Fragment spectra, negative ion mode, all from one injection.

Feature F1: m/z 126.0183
51.0560 -> I=0.04
53.0015 -> I=0.17 "C3HO- loss of C2H3NO2"
54.0334 -> I=0.05 "C3H4N- loss of C2O3"
55.0172 -> I=0.05 "C3H3O- loss of C2HNO2"
55.0284 -> I=0.09
56.9787 -> I=0.05
57.9737 -> I=0.04
69.0328 -> I=0.04
72.0074 -> I=0.08 "C2H2NO2- loss of C3H2O"
75.0114 -> I=0.04
79.9553 -> I=0.04
81.0330 -> I=0.10
82.0277 -> I=0.04 "C4H4NO- loss of CO2"
83.0121 -> I=0.06 "C4H3O2- loss of HNCO"
83.0487 -> I=0.08
98.0230 -> I=0.29 "C4H4NO2- loss of CO"
126.0184 -> I=1.00 "precursor"
Likely formula C5H5NO3 ([M-H]-, ion C5H4NO3-). The spectrum may be mixed. tR 9.9 min. Energy setting: 30.

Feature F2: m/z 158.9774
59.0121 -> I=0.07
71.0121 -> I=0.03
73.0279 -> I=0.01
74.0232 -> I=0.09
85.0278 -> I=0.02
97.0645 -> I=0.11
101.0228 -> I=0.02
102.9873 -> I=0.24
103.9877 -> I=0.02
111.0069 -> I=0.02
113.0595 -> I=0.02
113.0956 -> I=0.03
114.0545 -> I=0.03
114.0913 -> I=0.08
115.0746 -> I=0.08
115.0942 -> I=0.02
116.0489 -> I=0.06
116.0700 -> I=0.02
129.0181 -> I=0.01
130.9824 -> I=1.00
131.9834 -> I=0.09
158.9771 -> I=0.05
Reads as magnesium adduct ion (MgC3H3O6-). A better scan would help confirm this. The spectrum may be mixed. tR 10.0 min. Energy setting: 30.

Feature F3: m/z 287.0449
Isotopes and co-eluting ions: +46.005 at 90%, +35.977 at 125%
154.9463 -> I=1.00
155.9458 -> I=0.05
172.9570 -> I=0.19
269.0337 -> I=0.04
Likely inorganic or metal-containing ion. tR 9.9 min. Energy setting: 30.

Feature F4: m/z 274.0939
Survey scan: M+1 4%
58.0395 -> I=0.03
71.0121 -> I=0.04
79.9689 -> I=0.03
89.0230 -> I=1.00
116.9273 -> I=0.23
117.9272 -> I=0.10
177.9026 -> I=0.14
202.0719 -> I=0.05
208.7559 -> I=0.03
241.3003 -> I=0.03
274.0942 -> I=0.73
By mass alone: 89.0230 C3H5O3-. Ranked ion formulas (unconfirmed): C11H16NO7-, score 0.25. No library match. tR 9.9 min. Energy setting: 30.

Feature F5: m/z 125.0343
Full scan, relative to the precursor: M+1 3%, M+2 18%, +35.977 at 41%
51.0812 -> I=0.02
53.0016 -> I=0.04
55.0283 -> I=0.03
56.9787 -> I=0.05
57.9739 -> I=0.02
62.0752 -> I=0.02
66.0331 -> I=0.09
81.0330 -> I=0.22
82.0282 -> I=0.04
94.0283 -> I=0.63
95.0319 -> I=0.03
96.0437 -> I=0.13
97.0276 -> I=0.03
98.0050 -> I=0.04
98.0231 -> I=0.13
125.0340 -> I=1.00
Likely formula C5H6N2O2 ([M-H]-, ion C5H5N2O2-). tR 9.9 min. Energy setting: 30.

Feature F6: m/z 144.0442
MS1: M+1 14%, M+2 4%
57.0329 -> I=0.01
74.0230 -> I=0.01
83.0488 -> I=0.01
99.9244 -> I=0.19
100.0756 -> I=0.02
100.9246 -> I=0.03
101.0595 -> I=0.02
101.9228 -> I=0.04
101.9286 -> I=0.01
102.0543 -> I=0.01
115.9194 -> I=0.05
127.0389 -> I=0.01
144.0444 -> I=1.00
Best ion formula, uncertain: C9H6NO-. tR 9.9 min. Energy setting: 30.

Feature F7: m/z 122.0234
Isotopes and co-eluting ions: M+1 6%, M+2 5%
61.9867 -> I=0.03
65.9969 -> I=0.03 "C3NO- loss of C3H4O"
66.0332 -> I=0.02
94.0284 -> I=0.43 "C5H4NO- loss of CO"
94.9791 -> I=0.04
95.0124 -> I=0.08 "C5H3O2- loss of HCN"
122.0235 -> I=1.00 "precursor"
Likely formula C6H5NO2 ([M-H]-, ion C6H4NO2-). tR 10.0 min. Energy setting: 30.

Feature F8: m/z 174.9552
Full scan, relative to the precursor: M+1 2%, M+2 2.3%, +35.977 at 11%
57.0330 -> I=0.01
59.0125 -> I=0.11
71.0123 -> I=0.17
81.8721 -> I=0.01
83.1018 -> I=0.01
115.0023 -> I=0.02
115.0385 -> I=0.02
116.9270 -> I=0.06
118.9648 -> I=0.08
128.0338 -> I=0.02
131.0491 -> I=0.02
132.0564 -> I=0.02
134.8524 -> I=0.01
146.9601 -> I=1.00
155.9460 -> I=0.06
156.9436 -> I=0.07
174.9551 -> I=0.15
Likely inorganic or metal-containing ion. tR 9.9 min. Energy setting: 30.

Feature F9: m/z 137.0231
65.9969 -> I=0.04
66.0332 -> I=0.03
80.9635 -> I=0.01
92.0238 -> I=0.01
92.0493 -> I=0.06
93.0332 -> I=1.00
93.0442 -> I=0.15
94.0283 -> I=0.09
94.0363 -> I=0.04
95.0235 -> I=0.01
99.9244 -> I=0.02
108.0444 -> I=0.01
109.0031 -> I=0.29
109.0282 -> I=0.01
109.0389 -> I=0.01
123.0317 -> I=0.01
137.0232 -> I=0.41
Precursor loses CO2 to 93.0332. Ranked ion formulas (unconfirmed): C7H5O3-, score 0.51. If right, neutral C7H6O3, [M-H]-. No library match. The spectrum may be mixed. tR 9.9 min. Energy setting: 30.

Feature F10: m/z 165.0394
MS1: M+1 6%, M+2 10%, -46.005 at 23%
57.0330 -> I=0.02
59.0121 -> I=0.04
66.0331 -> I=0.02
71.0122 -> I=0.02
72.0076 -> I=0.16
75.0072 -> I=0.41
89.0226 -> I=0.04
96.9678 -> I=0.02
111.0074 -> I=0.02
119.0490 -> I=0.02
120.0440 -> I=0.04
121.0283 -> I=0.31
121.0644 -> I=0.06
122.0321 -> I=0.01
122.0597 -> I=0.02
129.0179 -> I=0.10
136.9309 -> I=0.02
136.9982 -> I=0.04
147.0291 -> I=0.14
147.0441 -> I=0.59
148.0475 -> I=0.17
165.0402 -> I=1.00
Composition C5H9O6-; not identified further. tR 9.9 min. Energy setting: 30.

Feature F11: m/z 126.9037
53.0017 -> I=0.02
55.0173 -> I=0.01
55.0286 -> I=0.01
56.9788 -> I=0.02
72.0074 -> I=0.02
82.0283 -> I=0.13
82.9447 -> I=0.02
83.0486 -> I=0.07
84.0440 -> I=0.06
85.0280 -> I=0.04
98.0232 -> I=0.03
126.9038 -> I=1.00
No confident formula. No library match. The spectrum may be mixed. tR 9.9 min. Energy setting: 30.

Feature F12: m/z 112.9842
57.0328 -> I=0.03
68.9943 -> I=1.00 "CF3- loss of CO2"
69.0332 -> I=0.04
85.0030 -> I=0.04
85.0280 -> I=0.08
112.9843 -> I=0.06 "precursor"
Likely Trifluoroacetic acid, O=C(O)C(F)(F)F (C2HF3O2, [M-H]-). Likely class: Carboxylic acids and derivatives. tR 10.0 min. Energy setting: 30.
Structure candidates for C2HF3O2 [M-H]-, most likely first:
Trifluoroacetic acid, O=C(O)C(F)(F)F 0.81
something else 0.19

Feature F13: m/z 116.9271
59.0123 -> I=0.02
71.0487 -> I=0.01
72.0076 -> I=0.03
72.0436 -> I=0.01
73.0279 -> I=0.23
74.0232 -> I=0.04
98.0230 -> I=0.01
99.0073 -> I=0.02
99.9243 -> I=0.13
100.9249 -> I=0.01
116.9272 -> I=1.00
No confident formula. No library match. tR 9.9 min. Energy setting: 30.

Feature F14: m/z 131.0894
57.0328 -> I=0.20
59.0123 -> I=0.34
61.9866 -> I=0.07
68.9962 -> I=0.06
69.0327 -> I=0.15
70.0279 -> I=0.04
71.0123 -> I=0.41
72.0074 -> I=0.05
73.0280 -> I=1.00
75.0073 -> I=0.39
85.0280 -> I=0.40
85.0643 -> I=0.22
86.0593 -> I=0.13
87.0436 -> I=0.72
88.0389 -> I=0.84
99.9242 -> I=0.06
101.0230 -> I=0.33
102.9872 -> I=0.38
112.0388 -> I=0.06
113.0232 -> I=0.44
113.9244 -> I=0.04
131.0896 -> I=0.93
Likely formula C6H13NO2 ([M-H]-, ion C6H12NO2-). The selected precursor is its M+1 isotope peak. The spectrum may be mixed. tR 9.9 min. Energy setting: 30.

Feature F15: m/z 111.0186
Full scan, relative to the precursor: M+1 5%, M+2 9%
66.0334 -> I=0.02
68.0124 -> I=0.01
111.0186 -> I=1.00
Best ion formula, uncertain: C4H3N2O2-. A better scan would help confirm this. tR 9.9 min. Energy setting: 30.

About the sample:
Organism: Mus musculus
MS platform: Thermo Q Exactive Orbitrap
Preparation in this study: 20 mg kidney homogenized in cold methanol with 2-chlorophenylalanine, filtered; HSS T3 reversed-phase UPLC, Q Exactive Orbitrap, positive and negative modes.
This injection: method: negative mode; time: day 21 after surgery; treatment: unilateral ischemia-reperfusion (UIR); material: kidney; strain: C57BL/6
Data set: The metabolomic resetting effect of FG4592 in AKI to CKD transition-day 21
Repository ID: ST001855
